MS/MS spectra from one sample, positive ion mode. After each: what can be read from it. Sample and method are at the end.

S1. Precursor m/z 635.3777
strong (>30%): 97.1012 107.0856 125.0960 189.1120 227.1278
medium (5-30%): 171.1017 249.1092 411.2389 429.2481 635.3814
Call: Low-mass fragments fit 171.1017 C9H15O3+, 125.0960 C8H13O+, 107.0856 C8H11+, 97.1012 C7H13+. Retention 332 s.

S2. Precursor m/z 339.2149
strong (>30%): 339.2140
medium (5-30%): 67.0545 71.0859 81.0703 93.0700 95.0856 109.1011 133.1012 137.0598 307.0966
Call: Low-mass fragments fit 137.0598 C8H9O2+, 133.1012 C10H13+, 109.1011 C8H13+, 95.0856 C7H11+, 93.0700 C7H9+, 81.0703 C6H9+, 71.0859 C5H11+, 67.0545 C5H7+. Retention 317 s.

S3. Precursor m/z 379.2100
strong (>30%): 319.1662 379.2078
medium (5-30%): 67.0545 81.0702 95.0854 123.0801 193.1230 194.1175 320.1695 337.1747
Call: Low-mass fragments fit 123.0801 C8H11O+, 95.0854 C7H11+, 81.0702 C6H9+, 67.0545 C5H7+. Retention 345 s.

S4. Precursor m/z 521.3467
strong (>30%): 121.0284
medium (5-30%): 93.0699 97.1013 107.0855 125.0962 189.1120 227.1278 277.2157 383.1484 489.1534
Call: Tentative composition C30H49O7+. Retention 313 s.
Peaks: 93.0699 C7H9+; 97.1013 C7H13+; 107.0855 C8H11+; 121.0284 C7H5O2+; 125.0962 C8H13O+; 189.1120 C9H17O4+; 227.1278 C12H19O4+; 277.2157 C18H29O2+

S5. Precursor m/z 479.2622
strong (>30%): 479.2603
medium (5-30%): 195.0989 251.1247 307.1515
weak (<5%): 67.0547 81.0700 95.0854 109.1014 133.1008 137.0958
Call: Tentative composition C24H40NaO8+. A better scan would help confirm this. Retention 303 s.
Peaks: 67.0547 C5H7+; 81.0700 C6H9+; 95.0854 C7H11+; 109.1014 C8H13+; 133.1008 C10H13+; 137.0958 C9H13O+; 195.0989 C9H16NaO3+; 251.1247 C12H20NaO4+; 307.1515 C15H24NaO5+; 479.2603 C24H40NaO8+ (precursor)

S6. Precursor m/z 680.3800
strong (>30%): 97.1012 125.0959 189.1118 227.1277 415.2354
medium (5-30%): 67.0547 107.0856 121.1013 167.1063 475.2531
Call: Low-mass fragments fit 125.0959 C8H13O+, 121.1013 C9H13+, 107.0856 C8H11+, 97.1012 C7H13+, 67.0547 C5H7+. Retention 310 s.

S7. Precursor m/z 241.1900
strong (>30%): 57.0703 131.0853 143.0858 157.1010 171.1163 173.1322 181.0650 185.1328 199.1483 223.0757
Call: Low-mass fragments fit 57.0703 C4H9+. Retention 342 s.

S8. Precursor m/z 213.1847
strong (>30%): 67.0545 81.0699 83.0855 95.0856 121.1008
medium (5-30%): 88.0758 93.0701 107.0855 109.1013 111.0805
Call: C13H25O2+; most likely C13H24O2 as [M+H]+. No structure assigned. Retention 313 s.
Peaks: 67.0545 C5H7+; 81.0699 C6H9+; 83.0855 C6H11+; 93.0701 C7H9+; 95.0856 C7H11+; 107.0855 C8H11+; 109.1013 C8H13+; 111.0805 C7H11O+

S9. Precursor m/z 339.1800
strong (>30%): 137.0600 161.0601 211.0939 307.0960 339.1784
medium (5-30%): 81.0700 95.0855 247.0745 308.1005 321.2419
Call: Low-mass fragments fit 137.0600 C8H9O2+, 95.0855 C7H11+, 81.0700 C6H9+. Retention 320 s.

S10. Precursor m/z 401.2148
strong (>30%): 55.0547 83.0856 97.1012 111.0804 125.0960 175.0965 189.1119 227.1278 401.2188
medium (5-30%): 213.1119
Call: Tentative composition C20H33O8+. Retention 324 s.
Peaks: 55.0547 C4H7+; 83.0856 C6H11+; 97.1012 C7H13+; 111.0804 C7H11O+; 125.0960 C8H13O+; 175.0965 C8H15O4+; 189.1119 C9H17O4+; 213.1119 C11H17O4+; 227.1278 C12H19O4+; 401.2188 C20H33O8+ (precursor)

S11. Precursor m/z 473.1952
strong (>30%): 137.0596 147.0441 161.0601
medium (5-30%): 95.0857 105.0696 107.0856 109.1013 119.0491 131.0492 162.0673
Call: Low-mass fragments fit 109.1013 C8H13+, 107.0856 C8H11+, 105.0696 C8H9+, 95.0857 C7H11+. Retention 347 s.

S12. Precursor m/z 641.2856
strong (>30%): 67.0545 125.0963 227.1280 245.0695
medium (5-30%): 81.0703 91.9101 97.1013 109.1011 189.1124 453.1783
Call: Low-mass fragments fit 125.0963 C8H13O+, 109.1011 C8H13+, 97.1013 C7H13+, 81.0703 C6H9+, 67.0545 C5H7+. Retention 337 s.

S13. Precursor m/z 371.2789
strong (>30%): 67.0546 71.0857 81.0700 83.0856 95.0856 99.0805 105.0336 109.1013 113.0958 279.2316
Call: C21H39O5+; most likely C21H38O5 as [M+H]+. No structure assigned. Retention 312 s.
Peaks: 67.0546 C5H7+; 71.0857 C5H11+; 81.0700 C6H9+; 83.0856 C6H11+; 95.0856 C7H11+; 99.0805 C6H11O+; 105.0336 C7H5O+; 109.1013 C8H13+; 113.0958 C7H13O+; 279.2316 C18H31O2+ (loss of C3H8O3)

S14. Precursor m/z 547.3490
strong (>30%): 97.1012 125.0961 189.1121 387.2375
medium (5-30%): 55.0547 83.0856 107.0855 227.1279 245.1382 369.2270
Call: C28H51O10+; most likely C28H50O10 as [M+H]+. No structure assigned. Retention 322 s.
Peaks: 55.0547 C4H7+; 83.0856 C6H11+; 97.1012 C7H13+; 107.0855 C8H11+; 125.0961 C8H13O+; 189.1121 C9H17O4+; 227.1279 C12H19O4+; 245.1382 C12H21O5+; 369.2270 C20H33O6+; 387.2375 C20H35O7+

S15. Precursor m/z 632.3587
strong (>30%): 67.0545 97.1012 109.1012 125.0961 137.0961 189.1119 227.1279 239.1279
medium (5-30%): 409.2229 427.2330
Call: Low-mass fragments fit 137.0961 C9H13O+, 125.0961 C8H13O+, 109.1012 C8H13+, 97.1012 C7H13+, 67.0545 C5H7+. Retention 342 s.

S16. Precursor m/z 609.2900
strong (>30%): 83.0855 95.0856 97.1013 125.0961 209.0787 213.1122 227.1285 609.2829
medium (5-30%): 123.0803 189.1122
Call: Low-mass fragments fit 125.0961 C8H13O+, 123.0803 C8H11O+, 97.1013 C7H13+, 95.0856 C7H11+, 83.0855 C6H11+. Retention 316 s.

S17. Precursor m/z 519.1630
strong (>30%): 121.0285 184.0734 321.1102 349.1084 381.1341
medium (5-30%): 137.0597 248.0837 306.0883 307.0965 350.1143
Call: No annotation. Retention 299 s.

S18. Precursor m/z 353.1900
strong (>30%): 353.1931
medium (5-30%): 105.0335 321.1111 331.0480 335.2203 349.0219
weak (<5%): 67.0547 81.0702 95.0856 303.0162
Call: Low-mass fragments fit 95.0856 C7H11+, 81.0702 C6H9+, 67.0547 C5H7+. Retention 303 s.

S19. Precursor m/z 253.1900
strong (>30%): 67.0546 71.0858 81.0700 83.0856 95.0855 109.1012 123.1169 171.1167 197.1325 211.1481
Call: Low-mass fragments fit 123.1169 C9H15+, 109.1012 C8H13+, 95.0855 C7H11+, 83.0856 C6H11+, 81.0700 C6H9+, 71.0858 C5H11+, 67.0546 C5H7+. Retention 310 s.

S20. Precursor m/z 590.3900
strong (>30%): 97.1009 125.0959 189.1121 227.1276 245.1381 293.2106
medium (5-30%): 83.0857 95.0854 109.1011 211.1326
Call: Low-mass fragments fit 125.0959 C8H13O+, 109.1011 C8H13+, 97.1009 C7H13+, 95.0854 C7H11+, 83.0857 C6H11+. Candidate ion formulas, none certain: C30H56NO10+, score 0.29. Retention 327 s.

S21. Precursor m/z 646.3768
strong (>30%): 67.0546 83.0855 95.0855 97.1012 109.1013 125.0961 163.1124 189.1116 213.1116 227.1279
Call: Low-mass fragments fit 125.0961 C8H13O+, 109.1013 C8H13+, 97.1012 C7H13+, 95.0855 C7H11+, 83.0855 C6H11+, 67.0546 C5H7+. Candidate ion formulas, none certain: C32H56NO12+, score 0.17; C36H56NO7S+, score 0.13; C30H57NNaO12+, score 0.12. Retention 333 s.

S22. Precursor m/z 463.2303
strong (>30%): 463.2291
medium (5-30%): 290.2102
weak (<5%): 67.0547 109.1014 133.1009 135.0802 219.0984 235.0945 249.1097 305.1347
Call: Low-mass fragments fit 135.0802 C9H11O+, 133.1009 C10H13+, 109.1014 C8H13+, 67.0547 C5H7+. Retention 311 s.

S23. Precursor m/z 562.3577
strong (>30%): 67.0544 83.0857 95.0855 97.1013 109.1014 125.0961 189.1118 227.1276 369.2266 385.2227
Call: Tentative composition C28H52NO10+. Retention 338 s.
Peaks: 67.0544 C5H7+; 83.0857 C6H11+; 95.0855 C7H11+; 97.1013 C7H13+; 109.1014 C8H13+; 125.0961 C8H13O+; 189.1118 C9H17O4+; 227.1276 C12H19O4+; 369.2266 C20H33O6+; 385.2227 C20H33O7+

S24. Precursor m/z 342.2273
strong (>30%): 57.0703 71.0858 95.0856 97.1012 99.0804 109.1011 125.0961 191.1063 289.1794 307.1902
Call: C18H32NO5+; most likely C18H28O5 as [M+NH4]+. No structure assigned. Retention 347 s.
Peaks: 57.0703 C4H9+; 71.0858 C5H11+; 95.0856 C7H11+; 97.1012 C7H13+; 99.0804 C6H11O+; 109.1011 C8H13+; 125.0961 C8H13O+; 289.1794 C18H25O3+ (loss of 2 H2O + NH3); 307.1902 C18H27O4+ (loss of H2O + NH3)

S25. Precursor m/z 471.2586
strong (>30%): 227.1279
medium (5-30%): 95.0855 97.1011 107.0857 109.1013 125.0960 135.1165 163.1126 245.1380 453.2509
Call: C24H39O9+; most likely C24H38O9 as [M+H]+. No structure assigned. Retention 306 s.
Peaks: 95.0855 C7H11+; 97.1011 C7H13+; 107.0857 C8H11+; 109.1013 C8H13+; 125.0960 C8H13O+; 135.1165 C10H15+; 163.1126 C11H15O+; 227.1279 C12H19O4+; 245.1380 C12H21O5+

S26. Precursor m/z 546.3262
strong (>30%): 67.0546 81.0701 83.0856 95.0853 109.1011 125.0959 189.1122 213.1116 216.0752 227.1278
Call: Tentative composition C27H48NO10+. Retention 343 s.
Peaks: 67.0546 C5H7+; 81.0701 C6H9+; 83.0856 C6H11+; 95.0853 C7H11+; 109.1011 C8H13+; 125.0959 C8H13O+; 189.1122 C9H17O4+; 213.1116 C11H17O4+; 227.1278 C12H19O4+

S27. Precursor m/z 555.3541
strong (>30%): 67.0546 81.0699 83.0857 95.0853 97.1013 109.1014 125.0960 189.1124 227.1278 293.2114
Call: Tentative composition C30H51O9+. Retention 326 s.
Peaks: 67.0546 C5H7+; 81.0699 C6H9+; 83.0857 C6H11+; 95.0853 C7H11+; 97.1013 C7H13+; 109.1014 C8H13+; 125.0960 C8H13O+; 189.1124 C9H17O4+; 227.1278 C12H19O4+; 293.2114 C18H29O3+

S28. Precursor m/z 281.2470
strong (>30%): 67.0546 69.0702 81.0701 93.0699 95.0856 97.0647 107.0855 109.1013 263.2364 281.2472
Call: A weak lead: FA 18:1;O, C18H34O3, [M+H-H2O]+. Retention 300 s.
Peaks: 67.0546 C5H7+; 69.0702 C5H9+; 81.0701 C6H9+; 93.0699 C7H9+; 95.0856 C7H11+; 97.0647 C6H9O+; 107.0855 C8H11+; 109.1013 C8H13+; 263.2364 C18H31O+ (loss of H2O); 281.2472 C18H33O2+ (precursor)

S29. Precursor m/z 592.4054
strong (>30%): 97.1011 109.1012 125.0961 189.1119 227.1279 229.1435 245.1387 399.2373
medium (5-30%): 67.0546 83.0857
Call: Tentative composition C30H58NO10+. Another ion of the same compound would help confirm this. Retention 310 s.
Peaks: 67.0546 C5H7+; 83.0857 C6H11+; 97.1011 C7H13+; 109.1012 C8H13+; 125.0961 C8H13O+; 189.1119 C9H17O4+; 227.1279 C12H19O4+; 229.1435 C12H21O4+; 245.1387 C12H21O5+

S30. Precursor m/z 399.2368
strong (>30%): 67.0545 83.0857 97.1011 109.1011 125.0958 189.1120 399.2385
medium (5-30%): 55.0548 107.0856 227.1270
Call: C21H35O7+; most likely C21H34O7 as [M+H]+. No structure assigned. Retention 340 s.
Peaks: 55.0548 C4H7+; 67.0545 C5H7+; 83.0857 C6H11+; 97.1011 C7H13+; 107.0856 C8H11+; 109.1011 C8H13+; 125.0958 C8H13O+; 189.1120 C9H17O4+; 227.1270 C12H19O4+; 399.2385 C21H35O7+ (precursor)

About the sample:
Mass spectrometer: Q Exactive
Preparation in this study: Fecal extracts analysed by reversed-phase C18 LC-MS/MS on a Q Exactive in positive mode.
Sample metadata: run type: medium control
Title: ONR Primary - Rat - fecal
Accession: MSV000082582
